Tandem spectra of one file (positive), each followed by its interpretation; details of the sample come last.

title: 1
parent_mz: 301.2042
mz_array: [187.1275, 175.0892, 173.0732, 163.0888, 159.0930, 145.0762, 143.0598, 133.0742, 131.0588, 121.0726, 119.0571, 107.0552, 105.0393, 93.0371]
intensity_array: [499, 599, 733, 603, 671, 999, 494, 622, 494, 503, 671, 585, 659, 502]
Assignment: Low-mass fragments fit 145.0762 C9H9N2+. Formula: undetermined. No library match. It comes off at 6.5 min.

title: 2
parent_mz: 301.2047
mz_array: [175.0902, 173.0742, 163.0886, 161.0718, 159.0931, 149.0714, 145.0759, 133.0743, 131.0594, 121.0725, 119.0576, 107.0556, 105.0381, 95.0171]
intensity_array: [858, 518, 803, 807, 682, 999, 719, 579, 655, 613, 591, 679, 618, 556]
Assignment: Formula: undetermined. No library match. It comes off at 6.5 min.

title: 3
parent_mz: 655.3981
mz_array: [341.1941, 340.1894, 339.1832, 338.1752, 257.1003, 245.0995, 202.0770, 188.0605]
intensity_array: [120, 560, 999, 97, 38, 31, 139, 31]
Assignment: The ion is C40H56NaO6+. It comes off at 6.5 min.

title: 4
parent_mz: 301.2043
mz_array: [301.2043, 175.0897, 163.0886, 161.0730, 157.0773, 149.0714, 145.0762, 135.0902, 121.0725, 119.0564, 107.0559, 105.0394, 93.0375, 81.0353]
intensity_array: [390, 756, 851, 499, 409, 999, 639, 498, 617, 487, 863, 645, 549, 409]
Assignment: Low-mass fragments fit 145.0762 C9H9N2+. Formula: undetermined. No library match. It comes off at 6.7 min.

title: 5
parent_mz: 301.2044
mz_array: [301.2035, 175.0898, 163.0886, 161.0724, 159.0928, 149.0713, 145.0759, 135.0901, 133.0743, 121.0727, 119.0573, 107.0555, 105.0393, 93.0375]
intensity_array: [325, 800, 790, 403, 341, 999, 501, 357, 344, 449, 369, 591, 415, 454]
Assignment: Formula: undetermined. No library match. It comes off at 6.8 min.

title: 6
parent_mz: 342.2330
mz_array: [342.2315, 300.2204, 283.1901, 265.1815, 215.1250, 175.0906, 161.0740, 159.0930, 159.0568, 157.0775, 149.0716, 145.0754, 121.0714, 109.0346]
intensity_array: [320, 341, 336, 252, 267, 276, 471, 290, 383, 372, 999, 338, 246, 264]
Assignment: Formula: undetermined. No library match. It comes off at 6.8 min.

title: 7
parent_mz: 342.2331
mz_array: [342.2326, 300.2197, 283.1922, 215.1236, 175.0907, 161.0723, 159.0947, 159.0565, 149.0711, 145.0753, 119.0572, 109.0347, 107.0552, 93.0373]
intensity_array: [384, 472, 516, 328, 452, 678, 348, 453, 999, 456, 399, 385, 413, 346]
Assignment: Formula: undetermined. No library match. It comes off at 6.9 min.

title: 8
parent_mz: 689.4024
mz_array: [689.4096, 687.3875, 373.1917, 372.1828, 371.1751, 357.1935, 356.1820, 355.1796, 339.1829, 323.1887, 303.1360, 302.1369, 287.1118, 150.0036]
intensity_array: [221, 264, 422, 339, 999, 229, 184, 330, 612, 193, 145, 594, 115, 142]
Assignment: Formula candidates: C37H57N2O10+ (93% of fragment height). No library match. It comes off at 6.9 min.

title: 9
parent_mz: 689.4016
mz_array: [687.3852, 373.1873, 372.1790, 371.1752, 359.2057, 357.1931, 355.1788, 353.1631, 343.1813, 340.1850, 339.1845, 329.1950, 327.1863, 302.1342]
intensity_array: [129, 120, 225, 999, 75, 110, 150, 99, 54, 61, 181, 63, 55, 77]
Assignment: Formula candidates: C37H57N2O10+ (93% of fragment height). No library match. It comes off at 6.9 min.

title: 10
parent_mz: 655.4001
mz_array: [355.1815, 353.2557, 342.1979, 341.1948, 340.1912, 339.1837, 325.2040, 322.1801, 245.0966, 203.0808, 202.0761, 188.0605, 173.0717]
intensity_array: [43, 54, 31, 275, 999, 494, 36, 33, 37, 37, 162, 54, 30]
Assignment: The ion is C40H56NaO6+. It comes off at 7.2 min.

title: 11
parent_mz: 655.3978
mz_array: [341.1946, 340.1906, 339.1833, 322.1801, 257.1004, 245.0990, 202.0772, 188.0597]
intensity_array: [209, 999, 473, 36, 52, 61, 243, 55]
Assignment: The ion is C40H56NaO6+. It comes off at 7.2 min.

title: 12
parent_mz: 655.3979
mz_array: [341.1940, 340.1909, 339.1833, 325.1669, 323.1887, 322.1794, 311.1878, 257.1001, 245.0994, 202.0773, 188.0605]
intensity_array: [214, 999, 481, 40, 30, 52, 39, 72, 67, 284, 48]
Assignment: The ion is C40H56NaO6+. It comes off at 7.3 min.

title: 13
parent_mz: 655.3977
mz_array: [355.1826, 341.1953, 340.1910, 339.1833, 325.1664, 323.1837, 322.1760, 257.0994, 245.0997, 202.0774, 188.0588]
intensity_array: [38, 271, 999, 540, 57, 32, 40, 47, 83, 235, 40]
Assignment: The ion is C40H56NaO6+. It comes off at 7.3 min.

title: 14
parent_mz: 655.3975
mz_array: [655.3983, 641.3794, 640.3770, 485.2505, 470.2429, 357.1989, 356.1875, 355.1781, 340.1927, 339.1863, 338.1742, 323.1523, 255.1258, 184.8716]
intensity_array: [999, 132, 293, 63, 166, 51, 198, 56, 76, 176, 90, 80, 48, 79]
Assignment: Tentative composition C40H56NaO6+. The call may need more than this one scan. It comes off at 8.6 min.

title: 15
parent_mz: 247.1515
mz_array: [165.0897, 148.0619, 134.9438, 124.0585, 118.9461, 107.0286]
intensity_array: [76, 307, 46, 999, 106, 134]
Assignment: Formula: undetermined. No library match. It comes off at 9.0 min.

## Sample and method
Instrument: maXis
Preparation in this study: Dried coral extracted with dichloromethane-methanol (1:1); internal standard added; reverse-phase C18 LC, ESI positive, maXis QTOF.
Study design: Soft coral Sarcophyton colonies were collected at many reef sites and extracted for untargeted LC-MS/MS metabolomics. The design allows comparison of chemistry between two species and between genetic clades of S. glaucum.
Extract: dichloromethane-methanol (1:1)
Run type: standard
Method: C18 reverse phase, ESI positive, maXis
Project: Sarcophyton coral samples from Palau
Repository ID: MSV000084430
